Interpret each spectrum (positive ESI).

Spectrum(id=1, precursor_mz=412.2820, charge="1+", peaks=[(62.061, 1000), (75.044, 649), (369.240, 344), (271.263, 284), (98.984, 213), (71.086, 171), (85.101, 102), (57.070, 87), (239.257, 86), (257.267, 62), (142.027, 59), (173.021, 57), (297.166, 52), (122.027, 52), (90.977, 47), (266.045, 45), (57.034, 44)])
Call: Likely the lipid LPE O-14:0 (C19H42NO6P, [M+H]+). (p = 0.76). It comes off at 345 s.
Assigned peaks: 57.034: C3H5O+ | 57.070: C4H9+ | 62.061: C2H8NO+ | 71.086: C5H11+ | 75.044: C3H7O2+ | 85.101: C6H13+ | 98.984: H4O4P+ | 142.027: C2H9NO4P+ | 173.021: C3H10O6P+ | 271.263: C17H35O2+ | 369.240: C17H38O6P+ (C2H5N lost)

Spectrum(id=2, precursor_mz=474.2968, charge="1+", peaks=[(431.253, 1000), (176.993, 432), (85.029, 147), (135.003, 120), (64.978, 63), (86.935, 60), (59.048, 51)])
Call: A weak lead: LPE O-17:1, C22H46NO6P, [M+Na]+. (p = 0.74). It comes off at 403 s.
Assigned peaks: 85.029: C4H5O2+ | 176.993: C3H7NaO5P+ | 431.253: C20H41NaO6P+ (C2H5N lost)

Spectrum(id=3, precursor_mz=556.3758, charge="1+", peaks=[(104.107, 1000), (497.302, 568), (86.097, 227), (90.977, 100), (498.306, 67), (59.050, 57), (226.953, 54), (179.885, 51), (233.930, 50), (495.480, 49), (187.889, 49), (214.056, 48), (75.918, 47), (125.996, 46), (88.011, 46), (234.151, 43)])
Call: Likely the lipid LPC O-20:2 (C28H56NO6P, [M+Na]+). (p = 0.77). It comes off at 406 s.
Assigned peaks: 59.050: C3H7O+ | 86.097: C5H12N+ | 104.107: C5H14NO+ | 497.302: C25H47NaO6P+ (C3H9N lost)

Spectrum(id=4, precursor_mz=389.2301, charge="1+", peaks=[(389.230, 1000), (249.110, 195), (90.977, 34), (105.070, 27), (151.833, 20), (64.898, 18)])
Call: Tentative composition C21H34NaO5+. (p = 0.90). It comes off at 367 s.
Assigned peaks: 105.070: C8H9+ | 249.110: C12H18NaO4+ | 389.230: C21H34NaO5+ precursor

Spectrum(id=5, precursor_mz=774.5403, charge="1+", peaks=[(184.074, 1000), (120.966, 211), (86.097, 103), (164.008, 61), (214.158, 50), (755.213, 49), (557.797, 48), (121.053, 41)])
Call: Tentative composition C43H78NNaO7P+. Likely class: Glycerophospholipids. Another ion of the same compound would help confirm this. (p = 0.75). It comes off at 503 s.
Assigned peaks: 86.097: C5H12N+ | 164.008: C2H8NNaO4P+ | 214.158: C13H21NNa+

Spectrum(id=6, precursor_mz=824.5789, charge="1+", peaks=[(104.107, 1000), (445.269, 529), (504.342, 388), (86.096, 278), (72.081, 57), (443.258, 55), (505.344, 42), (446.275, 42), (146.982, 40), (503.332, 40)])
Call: Tentative composition C46H83NO9P+. A better scan would help confirm this. (p = 0.76). It comes off at 386 s.
Assigned peaks: 72.081: C4H10N+ | 86.096: C5H12N+ | 104.107: C5H14NO+

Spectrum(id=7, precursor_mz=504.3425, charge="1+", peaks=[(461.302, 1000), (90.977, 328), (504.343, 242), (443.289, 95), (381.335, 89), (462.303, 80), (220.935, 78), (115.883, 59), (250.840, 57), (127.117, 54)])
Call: Likely the lipid LPE O-19:0 (C24H52NO6P, [M+Na]+). Another ion of the same compound would help confirm this. (p = 0.74). It comes off at 440 s.
Assigned peaks: 381.335: C22H46NaO3+ | 443.289: C22H45NaO5P+ (C2H7NO lost) | 461.302: C22H47NaO6P+ (C2H5N lost) | 504.343: C24H52NNaO6P+ precursor

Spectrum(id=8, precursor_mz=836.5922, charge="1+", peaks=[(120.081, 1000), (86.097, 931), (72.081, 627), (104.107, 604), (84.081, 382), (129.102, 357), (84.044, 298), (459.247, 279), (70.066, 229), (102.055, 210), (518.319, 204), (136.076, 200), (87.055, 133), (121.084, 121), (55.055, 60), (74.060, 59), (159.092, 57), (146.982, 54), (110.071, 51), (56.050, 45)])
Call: By mass alone: 159.092 C10H11N2+, 136.076 C8H10NO+, 129.102 C6H13N2O+, 120.081 C8H10N+, 110.071 C5H8N3+, 104.107 C5H14NO+, 102.055 C4H8NO2+, 87.055 C3H7N2O+, 86.097 C5H12N+, 84.081 C5H10N+, 84.044 C4H6NO+, 74.060 C3H8NO+, 72.081 C4H10N+, 70.066 C4H8N+, 55.055 C4H7+. Possible markers: 136.076 (tyrosine immonium), 120.081 (phenylalanine immonium), 104.107 (choline). Formula: undetermined. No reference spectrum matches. It comes off at 374 s.

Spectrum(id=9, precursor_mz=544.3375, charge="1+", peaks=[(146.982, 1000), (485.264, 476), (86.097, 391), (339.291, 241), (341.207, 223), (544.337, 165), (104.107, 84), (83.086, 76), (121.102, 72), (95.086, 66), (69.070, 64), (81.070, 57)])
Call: Likely the lipid LPC 18:1 (C26H52NO7P, [M+Na]+). (p = 0.89). It comes off at 379 s.
Assigned peaks: 69.070: C5H9+ | 81.070: C6H9+ | 83.086: C6H11+ | 86.097: C5H12N+ | 95.086: C7H11+ | 104.107: C5H14NO+ | 121.102: C9H13+ | 146.982: C2H5NaO4P+ | 339.291: C21H39O3+ | 485.264: C23H43NaO7P+ (C3H9N lost) | 544.337: C26H52NNaO7P+ precursor

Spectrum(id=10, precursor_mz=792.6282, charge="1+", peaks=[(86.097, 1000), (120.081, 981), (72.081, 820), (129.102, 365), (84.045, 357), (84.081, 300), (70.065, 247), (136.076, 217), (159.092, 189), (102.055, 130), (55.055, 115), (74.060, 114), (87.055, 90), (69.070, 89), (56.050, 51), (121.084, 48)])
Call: By mass alone: 159.092 C10H11N2+, 136.076 C8H10NO+, 129.102 C6H13N2O+, 120.081 C8H10N+, 102.055 C4H8NO2+, 87.055 C3H7N2O+, 86.097 C5H12N+, 84.081 C5H10N+, 84.045 C4H6NO+, 74.060 C3H8NO+, 72.081 C4H10N+, 70.065 C4H8N+, 69.070 C5H9+, 56.050 C3H6N+, 55.055 C4H7+. Possible markers: 159.092 (tryptophan immonium), 136.076 (tyrosine immonium), 120.081 (phenylalanine immonium). Formula: undetermined. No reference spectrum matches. It comes off at 352 s.

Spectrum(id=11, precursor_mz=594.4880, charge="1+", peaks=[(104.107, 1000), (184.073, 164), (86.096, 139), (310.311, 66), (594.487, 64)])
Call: Ion C32H69NO6P+, likely [M+H]+ of C32H68NO6P; structure open. Likely class: Glycerophospholipids. (p = 0.88). It comes off at 502 s.
Assigned peaks: 86.096: C5H12N+ | 104.107: C5H14NO+ | 184.073: C5H15NO4P+ | 310.311: C20H40NO+ | 594.487: C32H69NO6P+ precursor

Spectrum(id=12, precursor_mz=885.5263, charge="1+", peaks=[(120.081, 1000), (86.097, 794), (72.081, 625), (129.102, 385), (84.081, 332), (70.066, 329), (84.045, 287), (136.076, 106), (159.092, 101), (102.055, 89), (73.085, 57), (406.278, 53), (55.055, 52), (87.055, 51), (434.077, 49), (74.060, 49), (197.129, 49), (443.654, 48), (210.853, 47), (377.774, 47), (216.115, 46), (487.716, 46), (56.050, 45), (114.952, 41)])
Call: By mass alone: 159.092 C10H11N2+, 136.076 C8H10NO+, 129.102 C6H13N2O+, 120.081 C8H10N+, 102.055 C4H8NO2+, 87.055 C3H7N2O+, 86.097 C5H12N+, 84.081 C5H10N+, 84.045 C4H6NO+, 72.081 C4H10N+, 70.066 C4H8N+, 55.055 C4H7+. Possible markers: 120.081 (phenylalanine immonium), 86.097 (leucine or isoleucine immonium), 84.081 (lysine or pipecolate immonium). Formula: undetermined. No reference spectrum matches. It comes off at 403 s.

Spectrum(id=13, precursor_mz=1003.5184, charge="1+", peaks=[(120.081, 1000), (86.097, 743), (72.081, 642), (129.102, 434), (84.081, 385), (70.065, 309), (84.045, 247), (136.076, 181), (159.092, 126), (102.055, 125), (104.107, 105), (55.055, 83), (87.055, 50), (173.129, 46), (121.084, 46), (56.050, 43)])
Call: By mass alone: 159.092 C10H11N2+, 136.076 C8H10NO+, 129.102 C6H13N2O+, 120.081 C8H10N+, 104.107 C5H14NO+, 102.055 C4H8NO2+, 86.097 C5H12N+, 84.081 C5H10N+, 84.045 C4H6NO+, 72.081 C4H10N+, 70.065 C4H8N+, 55.055 C4H7+. Possible markers: 136.076 (tyrosine immonium), 120.081 (phenylalanine immonium), 86.097 (leucine or isoleucine immonium). Formula: undetermined. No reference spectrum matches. It comes off at 363 s.

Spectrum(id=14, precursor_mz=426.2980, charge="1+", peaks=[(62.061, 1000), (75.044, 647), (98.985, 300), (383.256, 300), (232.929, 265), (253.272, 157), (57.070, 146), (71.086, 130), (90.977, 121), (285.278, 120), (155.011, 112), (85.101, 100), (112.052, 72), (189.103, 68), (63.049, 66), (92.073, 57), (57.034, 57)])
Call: Likely the lipid LPE O-15:0 (C20H44NO6P, [M+H]+). (p = 0.71). It comes off at 363 s.
Assigned peaks: 57.034: C3H5O+ | 57.070: C4H9+ | 62.061: C2H8NO+ | 71.086: C5H11+ | 75.044: C3H7O2+ | 85.101: C6H13+ | 98.985: H4O4P+ | 155.011: C3H8O5P+ | 383.256: C18H40O6P+ (C2H5N lost)

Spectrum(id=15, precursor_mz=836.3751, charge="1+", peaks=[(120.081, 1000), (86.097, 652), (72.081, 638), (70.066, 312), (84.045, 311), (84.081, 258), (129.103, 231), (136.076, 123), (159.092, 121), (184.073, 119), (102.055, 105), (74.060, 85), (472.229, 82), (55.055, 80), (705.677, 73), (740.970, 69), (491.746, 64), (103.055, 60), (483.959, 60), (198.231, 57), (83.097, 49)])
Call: By mass alone: 159.092 C10H11N2+, 136.076 C8H10NO+, 129.103 C6H13N2O+, 120.081 C8H10N+, 103.055 C8H7+, 102.055 C4H8NO2+, 86.097 C5H12N+, 84.081 C5H10N+, 84.045 C4H6NO+, 74.060 C3H8NO+, 72.081 C4H10N+, 70.066 C4H8N+, 55.055 C4H7+. Possible markers: 120.081 (phenylalanine immonium), 84.081 (lysine or pipecolate immonium), 84.045 (glutamate or glutamine fragment). Formula: undetermined. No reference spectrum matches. It comes off at 406 s.

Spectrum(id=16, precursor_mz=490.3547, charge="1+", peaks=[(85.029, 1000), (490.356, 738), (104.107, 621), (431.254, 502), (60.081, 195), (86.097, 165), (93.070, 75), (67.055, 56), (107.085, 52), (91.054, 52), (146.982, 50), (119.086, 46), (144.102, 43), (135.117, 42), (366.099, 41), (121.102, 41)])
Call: By mass alone: 107.085 C8H11+, 104.107 C5H14NO+, 93.070 C7H9+, 91.054 C7H7+, 86.097 C5H12N+, 85.029 C4H5O2+, 67.055 C5H7+, 60.081 C3H10N+. Possible markers: 104.107 (choline), 86.097 (leucine or isoleucine immonium), 85.029 (the acylcarnitine marker). Formula: undetermined. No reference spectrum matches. It comes off at 360 s.

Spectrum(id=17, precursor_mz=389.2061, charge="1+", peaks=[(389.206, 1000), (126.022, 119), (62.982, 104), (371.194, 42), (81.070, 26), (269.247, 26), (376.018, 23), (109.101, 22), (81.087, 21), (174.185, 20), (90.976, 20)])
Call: By mass alone: 174.185 C10H24NO+, 109.101 C8H13+, 81.070 C6H9+. Formula: undetermined. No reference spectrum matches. It comes off at 389 s.
